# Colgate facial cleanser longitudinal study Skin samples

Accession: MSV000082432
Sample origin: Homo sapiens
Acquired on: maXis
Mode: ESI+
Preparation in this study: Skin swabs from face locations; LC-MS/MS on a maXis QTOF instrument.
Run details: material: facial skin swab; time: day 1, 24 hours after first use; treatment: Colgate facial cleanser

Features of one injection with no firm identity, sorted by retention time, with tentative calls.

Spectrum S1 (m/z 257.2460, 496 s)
257.245/100 = precursor
248.227/2
247.227/15
230.217/8
229.215/76 = C14H29O2+ (C2H4 lost)
211.207/3 = C14H27O+ (C2H6O lost)
191.179/2
117.093/7
103.075/4 = C5H11O2+
101.060/4 = C5H9O2+
ID: [M+H]+ of C16H32O2; a weak lead is Ethyl myristate, CCCCCCCCCCCCCC(=O)OCC or something close to it. Likely class: Fatty Acyls.
Chance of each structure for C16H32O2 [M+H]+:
  Ethyl myristate, CCCCCCCCCCCCCC(=O)OCC (68%)
  other (32%)

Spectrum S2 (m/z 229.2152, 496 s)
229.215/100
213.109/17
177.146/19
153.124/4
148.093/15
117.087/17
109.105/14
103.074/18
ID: Ion formula probably C14H29O2+. Possibly formed in the source.

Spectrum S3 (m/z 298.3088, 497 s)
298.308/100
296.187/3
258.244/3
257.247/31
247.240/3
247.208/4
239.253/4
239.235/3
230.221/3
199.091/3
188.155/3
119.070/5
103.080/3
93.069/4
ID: Composition C19H40NO+; not identified further. A better scan would help confirm this.

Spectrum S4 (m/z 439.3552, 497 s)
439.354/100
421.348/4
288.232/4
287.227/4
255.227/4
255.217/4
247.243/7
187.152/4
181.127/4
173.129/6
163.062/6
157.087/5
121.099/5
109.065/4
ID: Ion formula probably C30H47O2+.

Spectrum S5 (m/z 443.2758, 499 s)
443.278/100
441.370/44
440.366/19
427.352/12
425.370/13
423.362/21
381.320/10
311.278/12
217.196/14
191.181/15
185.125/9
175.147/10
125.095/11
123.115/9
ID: Ion formula probably C25H40NaO5+. This ion alone may not settle the call.

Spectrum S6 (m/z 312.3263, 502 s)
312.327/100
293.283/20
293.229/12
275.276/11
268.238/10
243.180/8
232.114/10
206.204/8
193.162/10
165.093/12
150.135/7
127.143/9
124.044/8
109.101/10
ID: Ion formula probably C20H42NO+. A better scan would help confirm this.

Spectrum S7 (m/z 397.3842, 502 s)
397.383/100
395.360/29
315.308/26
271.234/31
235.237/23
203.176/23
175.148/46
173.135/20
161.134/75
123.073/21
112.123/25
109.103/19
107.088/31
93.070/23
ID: Ion formula probably C29H49+. A better scan would help confirm this. Much of the strong signal is not assigned to this ion.

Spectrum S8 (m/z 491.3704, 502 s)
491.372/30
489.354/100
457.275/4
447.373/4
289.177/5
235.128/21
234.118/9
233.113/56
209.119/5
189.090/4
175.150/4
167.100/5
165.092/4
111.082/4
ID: Ion formula probably C30H51O5+. A better scan would help confirm this.

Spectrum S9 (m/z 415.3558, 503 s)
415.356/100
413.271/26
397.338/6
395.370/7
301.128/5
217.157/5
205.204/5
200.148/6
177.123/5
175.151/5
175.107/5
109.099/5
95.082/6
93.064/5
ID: Ion formula probably C28H47O2+.

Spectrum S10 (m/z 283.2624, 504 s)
283.261/100 = precursor
238.223/13
237.220/58 = C16H29O+ (C2H6O lost)
219.210/29 = C16H27+ (C2H8O2 lost)
171.142/5
163.148/5
149.128/5
135.116/8 = C10H15+
123.117/7 = C9H15+
121.100/7 = C9H13+
111.079/6
97.100/11
97.064/5 = C6H9O+
95.085/7 = C7H11+
ID: Ion C18H35O2+, likely [M+H]+ of C18H34O2; structure open.

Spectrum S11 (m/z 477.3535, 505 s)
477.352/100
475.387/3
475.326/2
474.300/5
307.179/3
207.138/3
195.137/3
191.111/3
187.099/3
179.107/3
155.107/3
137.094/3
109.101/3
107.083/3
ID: By mass alone: 109.101 C8H13+. No confident formula. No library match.

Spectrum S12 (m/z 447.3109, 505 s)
445.358/11
445.332/15
445.236/9
282.251/7
281.247/81 = C18H33O2+
237.216/9
203.182/9
202.175/8
193.086/11 = C11H13O3+
191.103/25
159.127/7
149.058/100 = C9H9O2+
136.119/7
105.034/11 = C7H5O+
ID: Ion formula probably C27H43O5+. A better scan would help confirm this.

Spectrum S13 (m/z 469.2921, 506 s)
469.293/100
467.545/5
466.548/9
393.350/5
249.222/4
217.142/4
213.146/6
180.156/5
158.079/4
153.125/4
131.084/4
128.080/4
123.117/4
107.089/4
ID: Ion formula probably C27H42NaO5+. This ion alone may not settle the call.

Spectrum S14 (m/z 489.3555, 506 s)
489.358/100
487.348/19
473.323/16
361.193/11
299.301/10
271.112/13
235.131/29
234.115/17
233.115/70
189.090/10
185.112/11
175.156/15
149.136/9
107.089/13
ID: Ion formula probably C30H49O5+.

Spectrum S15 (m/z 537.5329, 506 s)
537.534/71 = precursor
535.395/6
535.350/13
496.306/17
495.301/37
299.306/10 = C18H39N2O+
283.281/11
282.277/100 = C18H36NO+
281.297/25 = C18H37N2+
266.247/8 = C17H32NO+
218.193/6
193.124/6
173.156/8
117.091/7 = C6H13O2+
ID: Ion C34H69N2O2+, likely [M+H]+ of C34H68N2O2; structure open. A better scan would help confirm this.
Chance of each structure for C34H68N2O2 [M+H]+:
  N-[2-(hexadecanoylamino)ethyl]hexadecanamide, CCCCCCCCCCCCCCCC(=O)NCCNC(=O)CCCCCCCCCCCCCCC (15%)
  2-hexyl-N-[2-(2-hexyldecanoylamino)ethyl]decanamide, CCCCCCCCC(CCCCCC)C(=O)NCCNC(=O)C(CCCCCC)CCCCCCCC (3%)
  other (82%)

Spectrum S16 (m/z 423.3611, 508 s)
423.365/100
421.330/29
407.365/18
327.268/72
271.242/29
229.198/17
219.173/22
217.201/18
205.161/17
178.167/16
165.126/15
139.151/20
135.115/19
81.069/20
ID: Ion formula probably C30H47O+.

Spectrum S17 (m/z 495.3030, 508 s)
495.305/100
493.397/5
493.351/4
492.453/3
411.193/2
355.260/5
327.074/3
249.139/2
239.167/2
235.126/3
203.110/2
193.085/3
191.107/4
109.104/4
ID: Ion formula probably C24H48O8P+. A better scan would help confirm this.

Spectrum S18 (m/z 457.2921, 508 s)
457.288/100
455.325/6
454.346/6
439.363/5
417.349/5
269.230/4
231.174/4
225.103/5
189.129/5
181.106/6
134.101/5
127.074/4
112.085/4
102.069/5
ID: Composition C26H42NaO5+; not identified further. This ion alone may not settle the call.

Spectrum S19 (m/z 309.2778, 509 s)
309.279/100 = precursor
264.241/34
263.237/92 = C18H31O+ (C2H6O lost)
246.231/28
245.223/44
199.164/13
179.181/27 = C13H23+
179.142/11 = C12H19O+
175.154/13
161.136/16
135.116/15 = C10H15+
119.087/11 = C9H11+
97.100/14 = C7H13+
95.085/26 = C7H11+
ID: Ion C20H37O2+, likely [M+H]+ of C20H36O2; structure open. A better scan would help confirm this.

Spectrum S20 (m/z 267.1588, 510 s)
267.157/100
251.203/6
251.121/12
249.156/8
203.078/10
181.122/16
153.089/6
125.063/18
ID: Ion formula probably C15H23O4+.

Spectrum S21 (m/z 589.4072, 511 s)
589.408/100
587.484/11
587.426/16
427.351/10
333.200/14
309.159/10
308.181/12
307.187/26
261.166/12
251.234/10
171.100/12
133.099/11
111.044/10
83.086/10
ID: By mass alone: 83.086 C6H11+. No confident formula. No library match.

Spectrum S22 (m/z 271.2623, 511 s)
271.263/88 = precursor
262.247/4
261.245/19
244.232/17
243.232/100 = C15H31O2+ (C2H4 lost)
226.222/5
223.203/5
118.092/3
103.070/3
89.055/3
83.050/3
ID: [M+H]+ of C17H34O2; a weak lead is Ethyl pentadecanoate, CCCCCCCCCCCCCCC(=O)OCC or something close to it. A better scan would help confirm this.
Chance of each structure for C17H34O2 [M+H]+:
  Ethyl pentadecanoate, CCCCCCCCCCCCCCC(=O)OCC (59%)
  other (41%)

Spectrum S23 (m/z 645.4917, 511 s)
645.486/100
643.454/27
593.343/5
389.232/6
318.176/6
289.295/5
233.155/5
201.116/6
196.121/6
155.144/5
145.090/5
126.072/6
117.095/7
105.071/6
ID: Ion formula probably C34H70NaO9+. This ion alone may not settle the call.

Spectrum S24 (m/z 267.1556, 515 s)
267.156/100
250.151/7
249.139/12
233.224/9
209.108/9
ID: Ion formula probably C13H24NaO4+. A better scan would help confirm this.

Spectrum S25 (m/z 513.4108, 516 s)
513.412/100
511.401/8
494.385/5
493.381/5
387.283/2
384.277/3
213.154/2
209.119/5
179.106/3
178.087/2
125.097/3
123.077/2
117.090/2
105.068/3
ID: Ion formula probably C28H58NaO6+. This ion alone may not settle the call.

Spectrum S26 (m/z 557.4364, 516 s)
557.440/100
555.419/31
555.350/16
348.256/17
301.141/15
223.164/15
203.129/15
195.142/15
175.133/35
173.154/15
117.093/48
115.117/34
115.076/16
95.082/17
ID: Composition C30H62NaO7+; not identified further. This ion alone may not settle the call.

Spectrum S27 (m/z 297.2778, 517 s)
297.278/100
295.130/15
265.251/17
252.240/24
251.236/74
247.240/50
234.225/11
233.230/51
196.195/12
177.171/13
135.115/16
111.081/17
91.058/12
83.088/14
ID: Ion formula probably C19H37O2+.

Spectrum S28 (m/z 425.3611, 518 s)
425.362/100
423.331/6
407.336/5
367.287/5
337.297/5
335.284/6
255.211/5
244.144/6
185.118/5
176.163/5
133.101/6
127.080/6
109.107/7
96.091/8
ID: Ion formula probably C26H49O4+. A better scan would help confirm this.

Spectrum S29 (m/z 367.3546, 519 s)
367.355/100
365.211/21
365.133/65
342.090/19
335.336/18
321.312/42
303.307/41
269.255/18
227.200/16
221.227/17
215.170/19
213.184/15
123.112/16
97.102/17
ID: Ion formula probably C24H47O2+. A better scan would help confirm this.
